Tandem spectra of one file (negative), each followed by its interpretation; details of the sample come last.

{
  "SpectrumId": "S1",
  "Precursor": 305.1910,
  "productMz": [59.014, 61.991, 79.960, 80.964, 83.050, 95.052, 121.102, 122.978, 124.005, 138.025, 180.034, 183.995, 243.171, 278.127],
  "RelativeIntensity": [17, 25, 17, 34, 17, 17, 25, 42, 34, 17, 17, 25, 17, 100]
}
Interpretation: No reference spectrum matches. Formula: undetermined. Small ions: 59.014 C2H3O2-. Elutes at 106 s.

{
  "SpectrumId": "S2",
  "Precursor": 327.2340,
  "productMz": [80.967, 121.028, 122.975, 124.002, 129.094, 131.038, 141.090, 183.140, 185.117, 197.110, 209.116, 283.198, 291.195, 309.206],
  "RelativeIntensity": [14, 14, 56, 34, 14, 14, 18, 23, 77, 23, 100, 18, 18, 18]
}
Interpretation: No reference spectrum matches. Formula: undetermined. Elutes at 108 s.

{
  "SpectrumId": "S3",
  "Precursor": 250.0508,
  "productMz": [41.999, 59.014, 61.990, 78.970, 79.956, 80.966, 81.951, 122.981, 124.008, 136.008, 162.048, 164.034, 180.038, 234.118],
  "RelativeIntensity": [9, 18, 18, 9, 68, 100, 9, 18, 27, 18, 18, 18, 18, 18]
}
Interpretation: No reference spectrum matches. Formula: undetermined. Small ions: 59.014 C2H3O2-. Elutes at 110 s.

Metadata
Organism: Haliotis discus hannai
Acquired on: ABI Sciex 5600 TripleTOF
Method: negative ion mode, HILIC
Material: hepatopancreas
Treatment: 31 °C acute heat for 3 hours
Acclimation: 30 °C for 62 days
Sample: chromatography: HILIC; Acquity UPLC BEH Amide (100 x 2.1mm, 1.7µm); heat exposure: group H exposure to 31°C for 3hours
Project: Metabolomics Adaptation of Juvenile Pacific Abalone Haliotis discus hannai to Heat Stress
